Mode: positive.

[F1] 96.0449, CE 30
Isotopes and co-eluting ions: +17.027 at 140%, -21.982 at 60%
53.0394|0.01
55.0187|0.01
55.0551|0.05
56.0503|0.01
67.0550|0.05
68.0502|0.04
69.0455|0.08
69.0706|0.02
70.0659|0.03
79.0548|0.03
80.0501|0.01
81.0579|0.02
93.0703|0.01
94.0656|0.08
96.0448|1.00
Ion formula probably C5H6NO+. May be an in-source fragment. RT 217 s.

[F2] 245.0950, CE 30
70.0658|0.34 C4H8N+ loss of C6H9NO3S
81.0341|0.21 C5H5O+ loss of C5H12N2O2S
86.0969|1.00 C5H12N+ loss of C5H5NO3S
87.1003|0.06
100.0219|0.06 C4H6NS+ loss of C6H11NO3
120.0809|0.22 C8H10N+ loss of C2H7NO3S
125.0710|0.05 C6H9N2O+ loss of C4H8O2S
132.1019|0.04 C6H14NO2+ loss of C4H3NOS
142.1226|0.05 C8H16NO+ loss of C2HNO2S
181.0969|0.79 C9H13N2O2+ loss of CH4OS
182.1005|0.07
200.1068|0.06
217.1332|0.07
245.0944|0.05
Ion C10H17N2O3S+, likely [M+H]+ of C10H16N2O3S; structure open. Likely class: Carboxylic acids and derivatives. (p = 0.77) The spectrum may be mixed. RT 219 s.
Candidates for C10H16N2O3S [M+H]+, with the chance of each: Cyclo(L-Pro-OMet), C[S+]([O-])CCC1NC(=O)C2CCCN2C1=O, p=0.20; something else, p=0.80

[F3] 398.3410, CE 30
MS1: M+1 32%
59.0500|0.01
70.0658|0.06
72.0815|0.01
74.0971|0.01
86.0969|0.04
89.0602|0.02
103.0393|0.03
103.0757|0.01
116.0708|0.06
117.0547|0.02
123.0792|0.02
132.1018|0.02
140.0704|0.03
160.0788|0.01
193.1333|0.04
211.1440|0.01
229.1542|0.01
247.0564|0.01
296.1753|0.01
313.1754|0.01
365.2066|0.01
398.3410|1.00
Ion formula probably C27H44NO+. This spectrum alone may not be enough to confirm it. RT 220 s.

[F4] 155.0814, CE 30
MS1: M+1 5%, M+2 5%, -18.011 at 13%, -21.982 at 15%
58.0660|0.18 C3H8N+ loss of C4H3NO2
70.0658|0.12 C4H8N+ loss of C3H3NO2
84.0813|0.18 C5H10N+ loss of C2HNO2
86.0969|0.05
95.0608|0.07 C5H7N2+ loss of C2H4O2
95.0859|0.04
96.0812|0.14 C6H10N+ loss of CHNO2
97.0651|0.04 C6H9O+ loss of CH2N2O
109.1014|0.05
110.0966|0.06
111.0806|0.10
113.1075|0.04
115.0867|0.10
125.0709|0.08 C6H9N2O+ loss of CH2O
126.0914|0.26
127.0866|0.08 C6H11N2O+ loss of CO
127.1230|0.14
136.0756|0.06
137.0708|0.10 C7H9N2O+ loss of H2O
138.0910|0.05
153.1021|0.08
155.0813|1.00 precursor
The ion is C7H11N2O2+. May be an in-source fragment. (p = 0.97). RT 222 s.

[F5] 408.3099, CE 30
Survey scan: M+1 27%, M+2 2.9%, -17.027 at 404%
213.1633|0.05 C16H21+ loss of C8H21NO4
309.2570|0.15 C23H33+ loss of CH9NO4
319.2415|0.09 C24H31+ loss of H11NO4
337.2519|0.46 C24H33O+ loss of H9NO3
338.2552|0.14
355.2624|1.00 C24H35O2+ loss of 2 H2O + NH3
356.2657|0.30
373.2729|0.24 C24H37O3+ loss of H2O + NH3
374.2762|0.07
[M+NH4]+ of C24H38O4; a weak lead is 7alpha-hydroxy-3-oxo-5beta-cholan-24-oate, CC(CCC(=O)O)C1CCC2C3C(O)CC4CC(=O)CCC4(C)C3CCC12C or something close to it. Likely class: Steroids and steroid derivatives. (p = 0.66). RT 223 s.
Candidates for C24H38O4 [M+NH4]+, with the chance of each: Apocholic acid, CC(CCC(=O)O)C1CCC2=C3CCC4CC(O)CCC4(C)C3CC(O)C21C, p=0.30; 7alpha-hydroxy-3-oxo-5beta-cholan-24-oate, CC(CCC(=O)O)C1CCC2C3C(O)CC4CC(=O)CCC4(C)C3CCC12C, p=0.12; something else, p=0.58

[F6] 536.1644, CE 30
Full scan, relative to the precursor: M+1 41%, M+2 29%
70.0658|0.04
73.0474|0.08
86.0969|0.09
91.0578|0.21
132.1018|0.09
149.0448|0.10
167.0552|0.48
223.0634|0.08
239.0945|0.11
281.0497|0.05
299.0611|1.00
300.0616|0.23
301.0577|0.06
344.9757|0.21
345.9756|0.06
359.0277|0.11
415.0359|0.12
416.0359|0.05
Reads as siloxane background ion. (p = 0.95). RT 223 s.

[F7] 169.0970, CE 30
70.0658|0.29 C4H8N+ loss of C4H5NO2
72.0815|0.10 C4H10N+ loss of C4H3NO2
81.0452|0.11 C4H5N2+ loss of C4H8O2
81.0704|0.06 C6H9+ loss of C2H4N2O2
86.0969|0.47 C5H12N+ loss of C3HNO2
109.0650|0.31 C7H9O+ loss of CH4N2O
111.0806|0.16 C7H11O+ loss of CH2N2O
120.0808|0.06
121.0842|0.16
122.0713|0.22
123.0794|0.27
126.0913|0.06 C7H12NO+ loss of HNCO
134.0600|0.07 C8H8NO+ loss of H2O + NH3
139.0977|0.19
141.1384|0.09
142.1225|0.06
151.0865|0.18 C8H11N2O+ loss of H2O
152.0704|0.87 C8H10NO2+ loss of NH3
167.0926|0.48
167.1178|0.06
167.1541|0.24
169.0968|1.00 precursor
Ion C8H13N2O2+, likely [M+H]+ of C8H12N2O2; structure open. (p = 0.81) The spectrum may be mixed. RT 225 s.
Candidates for C8H12N2O2 [M+H]+, with the chance of each: Cyclo(-Ala-Pro), CC1N=C(O)C2CCCN2C1=O, p=0.18; N-prop-2-enoylpyrrolidine-2-carboxamide, C=CC(=O)NC(=O)C1CCCN1, p=0.17; something else, p=0.65

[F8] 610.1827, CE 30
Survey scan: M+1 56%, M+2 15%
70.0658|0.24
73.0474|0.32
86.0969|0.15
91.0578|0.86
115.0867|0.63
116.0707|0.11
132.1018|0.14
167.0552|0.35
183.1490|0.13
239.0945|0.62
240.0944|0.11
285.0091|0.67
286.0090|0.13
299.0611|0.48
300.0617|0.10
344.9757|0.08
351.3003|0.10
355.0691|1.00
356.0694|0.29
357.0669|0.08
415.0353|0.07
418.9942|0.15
Reads as siloxane background ion. This scan alone may not settle the call. (p = 0.93). RT 226 s.

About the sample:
Organism: Mus musculus gut microbiota
Instrument: Thermo Q Exactive Orbitrap
Time: 24 h
Method: HILIC positive mode
Treatment: 13C-cellulose
Material: culture medium of fecal microbiota
Dose: 4 g/L
Sample metadata: matrix: Media
Title: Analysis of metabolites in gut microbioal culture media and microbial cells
